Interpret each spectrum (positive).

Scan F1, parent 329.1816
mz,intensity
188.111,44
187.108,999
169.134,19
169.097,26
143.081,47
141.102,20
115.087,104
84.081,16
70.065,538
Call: Tentatively CC(N)C(=O)NC(C)C(=O)N1CCCC1C(=O)NC(C)C(=O)O or a related isomer (C14H24N4O5, [M+H]+). Estimated probability 0.52. Retention time: 48 s.
Candidates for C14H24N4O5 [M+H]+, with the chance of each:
- CC(N)C(=O)NC(C)C(=O)N1CCCC1C(=O)NC(C)C(=O)O: 0.49
- none of these: 0.51
Peak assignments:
- 187.108: C8H15N2O3+
- 143.081: C6H11N2O2+
- 115.087: C5H11N2O+
- 70.065: C4H8N+

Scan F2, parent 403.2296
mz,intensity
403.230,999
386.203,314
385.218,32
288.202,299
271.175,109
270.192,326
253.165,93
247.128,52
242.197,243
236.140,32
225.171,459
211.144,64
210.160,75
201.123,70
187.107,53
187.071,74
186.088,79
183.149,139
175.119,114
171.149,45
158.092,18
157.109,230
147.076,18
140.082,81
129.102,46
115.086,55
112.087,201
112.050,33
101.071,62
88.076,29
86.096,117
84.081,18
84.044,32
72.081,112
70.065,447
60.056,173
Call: Tentatively Arg-Ile-Asp, CCC(C)C(NC(=O)C(N)CCCN=C(N)N)C(=O)NC(CC(=O)O)C(=O)O or a related isomer (C16H30N6O6, [M+H]+). Estimated probability 0.51. Retention time: 48 s.
Candidates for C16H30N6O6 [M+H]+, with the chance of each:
- Arg-Ile-Asp, CCC(C)C(NC(=O)C(N)CCCN=C(N)N)C(=O)NC(CC(=O)O)C(=O)O: 0.10
- Arg-Leu-Asp, CC(C)CC(NC(=O)C(N)CCCN=C(N)N)C(=O)NC(CC(=O)O)C(=O)O: 0.09
- none of these: 0.81
Peak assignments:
- 403.230: C16H31N6O6+ (precursor)
- 386.203: C16H28N5O6+ (loss of NH3)
- 288.202: C12H26N5O3+
- 270.192: C12H24N5O2+
- 253.165: C11H25O6+
- 247.128: C10H19N2O5+
- 242.197: C11H24N5O+
- 236.140: C12H18N3O2+
- 225.171: C11H21N4O+
- 211.144: C11H19N2O2+
- 210.160: C11H20N3O+
- 201.123: C9H17N2O3+
- 187.107: C8H15N2O3+
- 187.071: C7H11N2O4+
- 186.088: C7H12N3O3+
- 183.149: C10H19N2O+
- 175.119: C6H15N4O2+
- 171.149: C9H19N2O+
- 157.109: C6H13N4O+
- 140.082: C6H10N3O+
- 129.102: C6H13N2O+
- 115.086: C5H11N2O+
- 112.087: C5H10N3+
- 112.050: C4H6N3O+
- 101.071: C4H9N2O+
- 88.076: C4H10NO+
- 86.096: C5H12N+
- 84.044: C4H6NO+
- 72.081: C4H10N+
- 70.065: C4H8N+

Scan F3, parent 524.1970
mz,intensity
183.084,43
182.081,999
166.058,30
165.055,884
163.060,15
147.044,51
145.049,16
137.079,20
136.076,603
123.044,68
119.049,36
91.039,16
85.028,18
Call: Low-mass fragments fit 136.076 C8H10NO+, 123.044 C7H7O2+. Formula: undetermined. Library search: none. Retention time: 49 s.

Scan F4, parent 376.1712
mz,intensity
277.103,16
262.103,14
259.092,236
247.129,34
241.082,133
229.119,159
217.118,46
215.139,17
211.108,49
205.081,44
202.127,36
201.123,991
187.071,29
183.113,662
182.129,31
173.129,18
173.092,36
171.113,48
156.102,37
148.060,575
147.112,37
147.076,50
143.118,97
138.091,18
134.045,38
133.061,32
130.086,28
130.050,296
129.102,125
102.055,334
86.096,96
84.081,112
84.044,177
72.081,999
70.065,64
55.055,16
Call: Tentatively Glu-Val-Glu, CC(C)C(NC(=O)C(N)CCC(=O)O)C(=O)NC(CCC(=O)O)C(=O)O or a related isomer (C15H25N3O8, [M+H]+). Estimated probability 0.63. Retention time: 49 s.
Candidates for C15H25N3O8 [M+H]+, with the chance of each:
- Glu-Val-Glu, CC(C)C(NC(=O)C(N)CCC(=O)O)C(=O)NC(CCC(=O)O)C(=O)O: 0.63
- none of these: 0.37
Peak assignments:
- 259.092: C10H15N2O6+
- 241.082: C10H13N2O5+
- 229.119: C10H17N2O4+
- 217.118: C9H17N2O4+
- 211.108: C10H15N2O3+
- 205.081: C7H13N2O5+
- 201.123: C9H17N2O3+
- 183.113: C9H15N2O2+
- 171.113: C8H15N2O2+
- 148.060: C5H10NO4+
- 147.076: C5H11N2O3+
- 143.118: C7H15N2O+
- 130.050: C5H8NO3+
- 129.102: C6H13N2O+
- 102.055: C4H8NO2+
- 86.096: C5H12N+
- 84.081: C5H10N+
- 84.044: C4H6NO+
- 72.081: C4H10N+
- 70.065: C4H8N+

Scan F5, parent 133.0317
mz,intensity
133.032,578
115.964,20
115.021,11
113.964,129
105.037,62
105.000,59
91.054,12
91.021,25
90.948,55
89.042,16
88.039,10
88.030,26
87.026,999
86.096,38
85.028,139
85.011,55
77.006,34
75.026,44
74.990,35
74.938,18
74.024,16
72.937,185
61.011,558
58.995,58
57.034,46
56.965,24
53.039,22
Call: Likely formula C5H8O2S ([M+H]+, ion C5H9O2S+). Estimated probability 0.76. Retention time: 51 s.
Candidates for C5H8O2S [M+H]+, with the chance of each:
- 3-methylsulfanyloxolan-2-one, CSC1CCOC1=O: 0.44
- none of these: 0.56
Peak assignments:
- 133.032: C5H9O2S+ (precursor)
- 105.037: C4H9OS+ (loss of CO)
- 105.000: C3H5O2S+ (loss of C2H4)
- 87.026: C4H7S+ (loss of CH2O2)
- 85.028: C4H5O2+ (loss of CH4S)
- 85.011: C4H5S+ (loss of CH4O2)
- 75.026: C3H7S+ (loss of C2H2O2)
- 61.011: C2H5S+ (loss of C3H4O2)
- 58.995: C2H3S+ (loss of C3H6O2)
- 57.034: C3H5O+ (loss of C2H4OS)

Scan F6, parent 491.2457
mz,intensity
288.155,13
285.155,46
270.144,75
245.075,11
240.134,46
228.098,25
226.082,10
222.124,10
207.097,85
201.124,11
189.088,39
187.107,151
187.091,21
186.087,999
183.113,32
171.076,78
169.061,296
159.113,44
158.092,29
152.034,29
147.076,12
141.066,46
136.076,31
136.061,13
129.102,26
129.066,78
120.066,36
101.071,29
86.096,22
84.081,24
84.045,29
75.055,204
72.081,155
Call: Low-mass fragments fit 171.076 C7H11N2O3+, 169.061 C7H9N2O3+, 129.066 C5H9N2O2+, 75.055 C2H7N2O+, 72.081 C4H10N+. Formula: undetermined. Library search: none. Retention time: 52 s.

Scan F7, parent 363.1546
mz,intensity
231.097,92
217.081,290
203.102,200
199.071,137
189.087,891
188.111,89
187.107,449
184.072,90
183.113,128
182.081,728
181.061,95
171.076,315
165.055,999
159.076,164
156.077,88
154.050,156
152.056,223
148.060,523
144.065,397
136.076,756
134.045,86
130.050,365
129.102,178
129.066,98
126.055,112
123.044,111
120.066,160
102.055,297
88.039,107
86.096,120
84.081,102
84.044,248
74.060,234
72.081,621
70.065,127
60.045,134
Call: [2M+H]+ of C9H11NO3; best candidate, uncertain: Tyrosine, NC(Cc1ccc(O)cc1)C(=O)O. This ion alone may not settle the call. Estimated probability 0.51. Retention time: 53 s.
Peak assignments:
- 231.097: C9H15N2O5+
- 217.081: C8H13N2O5+
- 203.102: C8H15N2O4+
- 199.071: C8H11N2O4+
- 189.087: C7H13N2O4+
- 187.107: C8H15N2O3+
- 183.113: C9H15N2O2+
- 182.081: C9H12NO3+
- 181.061: C8H9N2O3+
- 171.076: C7H11N2O3+
- 165.055: C9H9O3+
- 159.076: C6H11N2O3+
- 154.050: C7H8NO3+
- 148.060: C5H10NO4+
- 144.065: C6H10NO3+
- 136.076: C8H10NO+
- 134.045: C4H8NO4+
- 130.050: C5H8NO3+
- 129.102: C6H13N2O+
- 129.066: C5H9N2O2+
- 126.055: C6H8NO2+
- 123.044: C7H7O2+
- 120.066: C4H10NO3+
- 102.055: C4H8NO2+
- 88.039: C3H6NO2+
- 86.096: C5H12N+
- 84.081: C5H10N+
- 84.044: C4H6NO+
- 74.060: C3H8NO+
- 72.081: C4H10N+
- 70.065: C4H8N+
- 60.045: C2H6NO+

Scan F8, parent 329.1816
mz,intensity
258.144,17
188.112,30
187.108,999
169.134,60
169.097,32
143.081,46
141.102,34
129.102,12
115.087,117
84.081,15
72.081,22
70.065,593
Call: Tentatively CC(N)C(=O)NC(C)C(=O)N1CCCC1C(=O)NC(C)C(=O)O or a related isomer (C14H24N4O5, [M+H]+). Estimated probability 0.52. Retention time: 54 s.
Candidates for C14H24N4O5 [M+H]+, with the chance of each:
- CC(N)C(=O)NC(C)C(=O)N1CCCC1C(=O)NC(C)C(=O)O: 0.49
- none of these: 0.51
Peak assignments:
- 187.108: C8H15N2O3+
- 169.134: C9H17N2O+
- 143.081: C6H11N2O2+
- 115.087: C5H11N2O+
- 70.065: C4H8N+

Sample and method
Species named by the depositors: Mammalia
MS platform: Q Exactive
Preparation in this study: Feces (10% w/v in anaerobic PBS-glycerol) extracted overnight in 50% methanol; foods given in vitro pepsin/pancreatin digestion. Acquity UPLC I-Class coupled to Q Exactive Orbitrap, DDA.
Method: LC-MS/MS, Q Exactive, DDA
Extract: 50% methanol
Material: in vitro digested food
Data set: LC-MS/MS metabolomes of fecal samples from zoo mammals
Tags: Feces
